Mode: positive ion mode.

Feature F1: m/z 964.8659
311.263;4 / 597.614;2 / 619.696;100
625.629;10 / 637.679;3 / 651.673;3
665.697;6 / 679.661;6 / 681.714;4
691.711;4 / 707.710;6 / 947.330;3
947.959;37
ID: Best ion formula, uncertain: C63H114NO5+. This scan alone may not settle the call. Eluted at 72.8 min.

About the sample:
Organism: Homo sapiens
Acquired on: LTQ Orbitrap Velos
This injection: treatment: MERS-CoV delta16 mutant infection; method: lipidomics, positive mode; time: 12 hours; material: Calu-3 2B4 cells
Data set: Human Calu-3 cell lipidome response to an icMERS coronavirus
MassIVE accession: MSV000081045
